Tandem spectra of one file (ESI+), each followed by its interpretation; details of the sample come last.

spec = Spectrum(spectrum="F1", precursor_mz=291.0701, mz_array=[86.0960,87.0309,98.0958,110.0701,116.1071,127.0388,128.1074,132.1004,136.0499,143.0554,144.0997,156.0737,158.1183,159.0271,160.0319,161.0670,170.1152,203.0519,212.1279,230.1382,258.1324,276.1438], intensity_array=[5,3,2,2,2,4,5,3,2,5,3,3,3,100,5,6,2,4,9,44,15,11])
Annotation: [M+Na]+ of C10H12N4O5, probably Inosine, O=c1nc[nH]c2c1ncn2C1OC(CO)C(O)C1O. Estimated probability 0.75. tR 0.3 min.
Possible structures for C10H12N4O5 [M+Na]+ (probability): 0.75 Inosine, O=c1nc[nH]c2c1ncn2C1OC(CO)C(O)C1O; 0.25 something else
Peaks: 143.0554 C4H7N4O2+; 159.0271 C5H4N4NaO+; 161.0670 C4H9N4O3+

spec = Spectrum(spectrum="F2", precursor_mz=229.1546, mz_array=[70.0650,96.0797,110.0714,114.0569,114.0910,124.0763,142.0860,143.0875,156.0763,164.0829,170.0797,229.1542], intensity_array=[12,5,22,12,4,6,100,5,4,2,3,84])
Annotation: [M]+ of C11H21N2O3, probably Tmap, CC(C(=O)N1CCCC1C(=O)[O-])[N+](C)(C)C. Estimated probability 0.77. tR 0.4 min.
Possible structures for C11H20N2O3 [M]+ (probability): 0.77 Tmap, CC(C(=O)N1CCCC1C(=O)[O-])[N+](C)(C)C; 0.23 something else
Peaks: 70.0650 C4H8N+ pyrrolinium (proline/pyrrolidine immonium); 96.0797 C6H10N+; 124.0763 C7H10NO+; 142.0860 C7H12NO2+ loss of C4H9NO; 229.1542 C11H21N2O3+ (precursor)

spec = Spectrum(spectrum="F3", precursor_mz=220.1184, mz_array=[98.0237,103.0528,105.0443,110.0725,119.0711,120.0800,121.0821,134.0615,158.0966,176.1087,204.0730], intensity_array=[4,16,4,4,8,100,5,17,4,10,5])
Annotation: Best ion formula, uncertain: C9H18NO5+. This spectrum alone may not be enough to confirm it. Estimated probability 0.81. tR 0.7 min.
Possible structures for C9H17NO5 [M+H]+ (probability): 0.28 pantothenic acid, CC(C)(CO)C(O)C(=O)NCCC(=O)O; 0.72 something else
Peaks: 119.0711 C5H11O3+; 120.0800 C8H10N+

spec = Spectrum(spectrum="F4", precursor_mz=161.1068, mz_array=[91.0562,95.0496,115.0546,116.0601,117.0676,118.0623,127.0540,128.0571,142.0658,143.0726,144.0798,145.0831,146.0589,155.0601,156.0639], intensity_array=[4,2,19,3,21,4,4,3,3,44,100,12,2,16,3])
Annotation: [M+H]+ of C10H12N2, probably Tryptamine, NCCc1c[nH]c2ccccc12. Likely class: Indoles and derivatives. Estimated probability 0.83. tR 1.1 min.
Possible structures for C10H12N2 [M+H]+ (probability): 0.83 Tryptamine, NCCc1c[nH]c2ccccc12; 0.17 something else
Peaks: 115.0546 C9H7+ loss of CH6N2; 143.0726 C10H9N+•; 144.0798 C10H10N+ loss of NH3

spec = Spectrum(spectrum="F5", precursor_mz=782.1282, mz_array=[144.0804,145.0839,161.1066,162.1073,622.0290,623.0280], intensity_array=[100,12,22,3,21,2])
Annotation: Low-mass fragments fit 161.1066 C10H13N2+, 144.0804 C10H10N+. tR 1.1 min.

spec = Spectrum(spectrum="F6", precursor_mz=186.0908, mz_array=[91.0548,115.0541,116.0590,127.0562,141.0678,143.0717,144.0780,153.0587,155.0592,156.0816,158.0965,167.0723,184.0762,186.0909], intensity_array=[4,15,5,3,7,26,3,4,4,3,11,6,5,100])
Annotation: Precursor loses CO to 158.0965. Low-mass fragments fit 158.0965 C11H12N+, 115.0541 C9H7+. tR 2.5 min.

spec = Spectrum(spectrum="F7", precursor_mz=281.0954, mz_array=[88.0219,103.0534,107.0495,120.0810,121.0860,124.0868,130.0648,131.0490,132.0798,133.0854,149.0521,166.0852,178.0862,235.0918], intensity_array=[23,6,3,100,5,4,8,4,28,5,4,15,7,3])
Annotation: Likely 3-phenyl-2-(1,3-thiazolidine-4-carbonylamino)propanoic acid, O=C(O)C(Cc1ccccc1)NC(=O)C1CSCN1 or a close isomer (C13H16N2O3S, [M+H]+). Estimated probability 0.72. tR 3.1 min.
Possible structures for C13H16N2O3S [M+H]+ (probability): 0.72 3-phenyl-2-(1,3-thiazolidine-4-carbonylamino)propanoic acid, O=C(O)C(Cc1ccccc1)NC(=O)C1CSCN1; 0.28 something else
Peaks: 88.0219 C3H6NS+; 103.0534 C8H7+; 120.0810 C8H10N+; 130.0648 C9H8N+; 131.0490 C9H7O+; 132.0798 C9H10N+; 166.0852 C9H12NO2+; 178.0862 C10H12NO2+

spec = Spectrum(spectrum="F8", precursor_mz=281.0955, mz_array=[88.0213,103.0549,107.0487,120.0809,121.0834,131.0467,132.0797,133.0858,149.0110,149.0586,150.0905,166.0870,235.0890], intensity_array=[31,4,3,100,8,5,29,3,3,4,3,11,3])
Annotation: Likely 3-phenyl-2-(1,3-thiazolidine-4-carbonylamino)propanoic acid, O=C(O)C(Cc1ccccc1)NC(=O)C1CSCN1 or a close isomer (C13H16N2O3S, [M+H]+). Likely class: Carboxylic acids and derivatives. Estimated probability 0.72. tR 3.2 min.
Possible structures for C13H16N2O3S [M+H]+ (probability): 0.72 3-phenyl-2-(1,3-thiazolidine-4-carbonylamino)propanoic acid, O=C(O)C(Cc1ccccc1)NC(=O)C1CSCN1; 0.28 something else
Peaks: 88.0213 C3H6NS+; 103.0549 C8H7+; 120.0809 C8H10N+; 132.0797 C9H10N+; 166.0870 C9H12NO2+

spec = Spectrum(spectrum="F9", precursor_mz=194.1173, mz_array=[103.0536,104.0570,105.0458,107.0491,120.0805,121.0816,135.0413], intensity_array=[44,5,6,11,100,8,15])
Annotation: Tentatively Ethyl L-phenylalanate, CCOC(=O)C(N)Cc1ccccc1 (C11H15NO2, [M+H]+). Estimated probability 0.63. tR 3.2 min.
Possible structures for C11H15NO2 [M+H]+ (probability): 0.63 Ethyl L-phenylalanate, CCOC(=O)C(N)Cc1ccccc1; 0.37 something else
Peaks: 103.0536 C8H7+ loss of C3H9NO2; 107.0491 C7H7O+ loss of C4H9NO; 120.0805 C8H10N+ loss of C3H6O2

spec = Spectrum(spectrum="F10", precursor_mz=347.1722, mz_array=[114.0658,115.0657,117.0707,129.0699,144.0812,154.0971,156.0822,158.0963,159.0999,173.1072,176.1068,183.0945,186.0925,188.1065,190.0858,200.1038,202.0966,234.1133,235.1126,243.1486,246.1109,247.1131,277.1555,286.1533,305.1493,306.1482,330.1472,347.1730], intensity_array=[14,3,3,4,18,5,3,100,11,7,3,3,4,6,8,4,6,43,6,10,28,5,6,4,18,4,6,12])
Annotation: Low-mass fragments fit 173.1072 C11H13N2+, 158.0963 C11H12N+, 154.0971 C7H12N3O+, 144.0812 C10H10N+, 114.0658 C4H8N3O+. tR 3.7 min.

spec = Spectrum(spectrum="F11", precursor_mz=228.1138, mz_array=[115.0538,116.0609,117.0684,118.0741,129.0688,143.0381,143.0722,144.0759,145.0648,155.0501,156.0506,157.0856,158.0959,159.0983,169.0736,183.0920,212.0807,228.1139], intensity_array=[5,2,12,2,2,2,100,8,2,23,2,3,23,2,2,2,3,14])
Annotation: Best ion formula, uncertain: C13H14N3O+. This spectrum alone may not be enough to confirm it. Estimated probability 0.67. tR 4.1 min.
Peaks: 115.0538 C9H7+; 143.0722 C10H9N+•; 158.0959 C11H12N+ loss of C2H2N2O; 228.1139 C13H14N3O+ (precursor)

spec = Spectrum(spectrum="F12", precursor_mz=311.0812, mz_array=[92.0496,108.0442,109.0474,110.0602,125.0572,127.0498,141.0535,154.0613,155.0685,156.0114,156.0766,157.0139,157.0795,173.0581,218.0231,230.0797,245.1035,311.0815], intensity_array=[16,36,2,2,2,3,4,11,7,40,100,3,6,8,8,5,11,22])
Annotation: [M+H]+ of C12H14N4O4S, probably Sulfadimethoxine, COc1cc(NS(=O)(=O)c2ccc(N)cc2)nc(OC)n1. Likely class: Benzene and substituted derivatives. Estimated probability 0.79. tR 4.4 min.
Possible structures for C12H14N4O4S [M+H]+ (probability): 0.79 Sulfadimethoxine, COc1cc(NS(=O)(=O)c2ccc(N)cc2)nc(OC)n1; 0.09 sulphamoprine, COc1cc(OC)nc(NS(=O)(=O)c2ccc(N)cc2)n1; 0.05 Sulfadoxine, COc1ncnc(NS(=O)(=O)c2ccc(N)cc2)c1OC; 0.07 something else
Peaks: 92.0496 C6H6N+ (*c1ccc(N)cc1); 108.0442 C6H6NO+; 154.0613 C6H8N3O2+ (*Nc1cc(OC)nc(OC)n1); 156.0114 C6H6NO2S+ (*S(=O)(=O)c1ccc(N)cc1); 156.0766 C6H10N3O2+ (*Nc1cc(OC)nc(OC)n1); 218.0231 C6H8N3O4S+ (*S(=O)(=O)Nc1cc(OC)nc(OC)n1); 245.1035 C12H13N4O2+ loss of H2O2S; 311.0815 C12H15N4O4S+ (precursor)

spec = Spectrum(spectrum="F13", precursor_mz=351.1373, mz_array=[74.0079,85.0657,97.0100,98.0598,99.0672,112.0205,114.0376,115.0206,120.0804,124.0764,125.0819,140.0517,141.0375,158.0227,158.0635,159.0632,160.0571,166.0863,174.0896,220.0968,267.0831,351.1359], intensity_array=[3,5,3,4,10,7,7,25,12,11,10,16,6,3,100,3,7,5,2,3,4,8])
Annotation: Low-mass fragments fit 125.0819 C5H9N4+, 120.0804 C8H10N+. tR 4.7 min.

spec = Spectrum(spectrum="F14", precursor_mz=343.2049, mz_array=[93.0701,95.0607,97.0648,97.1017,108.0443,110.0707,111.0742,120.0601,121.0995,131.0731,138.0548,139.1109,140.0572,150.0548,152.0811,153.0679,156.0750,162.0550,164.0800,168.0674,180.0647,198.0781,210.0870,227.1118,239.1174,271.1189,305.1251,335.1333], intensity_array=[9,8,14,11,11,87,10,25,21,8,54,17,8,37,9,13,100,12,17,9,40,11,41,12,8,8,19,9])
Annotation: Low-mass fragments fit 138.0548 C7H8NO2+, 110.0707 C5H8N3+, 108.0443 C6H6NO+, 97.1017 C7H13+, 97.0648 C6H9O+, 95.0607 C5H7N2+, 93.0701 C7H9+. Often a marker: 110.0707 (histidine immonium); isomers are possible. tR 4.7 min.

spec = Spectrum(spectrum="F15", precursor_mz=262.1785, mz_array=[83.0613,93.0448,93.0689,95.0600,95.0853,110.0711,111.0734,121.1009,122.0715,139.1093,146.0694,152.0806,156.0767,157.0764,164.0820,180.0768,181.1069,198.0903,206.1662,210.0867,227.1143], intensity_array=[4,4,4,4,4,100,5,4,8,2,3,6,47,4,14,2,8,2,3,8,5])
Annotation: Unassigned. tR 4.8 min.

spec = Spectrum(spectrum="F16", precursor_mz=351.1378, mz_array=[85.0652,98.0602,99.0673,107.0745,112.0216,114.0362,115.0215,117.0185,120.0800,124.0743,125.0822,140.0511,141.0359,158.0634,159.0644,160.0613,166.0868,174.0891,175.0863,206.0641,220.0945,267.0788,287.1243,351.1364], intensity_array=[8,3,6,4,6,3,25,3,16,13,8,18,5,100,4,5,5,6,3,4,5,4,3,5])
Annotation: Low-mass fragments fit 125.0822 C5H9N4+, 120.0800 C8H10N+, 85.0652 C5H9O+. Often a marker: 120.0800 (phenylalanine immonium); isomers are possible. tR 4.8 min.

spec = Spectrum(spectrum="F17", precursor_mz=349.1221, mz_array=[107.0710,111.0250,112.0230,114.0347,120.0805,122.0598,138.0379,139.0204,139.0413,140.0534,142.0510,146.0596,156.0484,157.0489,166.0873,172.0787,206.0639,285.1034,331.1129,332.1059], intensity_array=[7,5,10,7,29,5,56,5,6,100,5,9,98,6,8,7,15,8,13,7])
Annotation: Low-mass fragments fit 122.0598 C7H8NO+, 120.0805 C8H10N+. Often a marker: 120.0805 (phenylalanine immonium); isomers are possible. tR 4.9 min.

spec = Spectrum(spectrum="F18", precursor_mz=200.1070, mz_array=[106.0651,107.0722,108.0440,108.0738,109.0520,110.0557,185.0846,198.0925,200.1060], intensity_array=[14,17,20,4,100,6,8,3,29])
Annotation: [M+H]+ of C13H13NO; a weak lead is 3-(4-methylanilino)phenol, Cc1ccc(Nc2cccc(O)c2)cc1 or something close to it. Likely class: Benzene and substituted derivatives. Estimated probability 0.51. tR 5.6 min.
Peaks: 106.0651 C7H8N+ loss of C6H6O; 107.0722 C7H9N+•; 108.0440 C6H6NO+ loss of C7H8; 109.0520 C6H7NO+•; 200.1060 C13H14NO+ (precursor)

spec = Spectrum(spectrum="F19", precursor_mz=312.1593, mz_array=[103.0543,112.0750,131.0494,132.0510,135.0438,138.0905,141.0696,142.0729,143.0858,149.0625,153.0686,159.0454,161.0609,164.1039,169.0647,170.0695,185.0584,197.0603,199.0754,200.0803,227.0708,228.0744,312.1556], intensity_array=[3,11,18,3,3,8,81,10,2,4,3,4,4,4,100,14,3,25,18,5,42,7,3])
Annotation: [M+H]+ of C19H21NO3, probably Piperettine, O=C(C=CC=CC=Cc1ccc2c(c1)OCO2)N1CCCCC1. Likely class: Benzodioxoles. Estimated probability 0.71. tR 6.6 min.
Possible structures for C19H21NO3 [M+H]+ (probability): 0.71 Piperettine, O=C(C=CC=CC=Cc1ccc2c(c1)OCO2)N1CCCCC1; 0.29 something else
Peaks: 112.0750 C6H10NO+ (*C(=O)N1CCCCC1); 131.0494 C9H7O+; 138.0905 C8H12NO+ (*C=CC(=O)N1CCCCC1); 141.0696 C11H9+; 169.0647 C12H9O+; 197.0603 C13H9O2+; 199.0754 C13H11O2+ (*C=CC=CC=Cc1ccc2c(c1)OCO2); 227.0708 C14H11O3+ (*C(=O)C=CC=CC=Cc1ccc2c(c1)OCO2); 312.1556 C19H22NO3+ (precursor)

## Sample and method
Source given for the study: food metagenome
Mass spectrometer: maXis
Preparation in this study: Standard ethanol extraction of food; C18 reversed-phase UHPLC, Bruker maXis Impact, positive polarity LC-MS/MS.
This injection: method: C18 RP-UHPLC, maXis Impact, positive LC-MS/MS; material: Pork_NS_as_to_cut_cooked_NS_as_to_fat_eaten; extract: ethanol
Dataset: GFOP - Food - Plate13 complex
Accession: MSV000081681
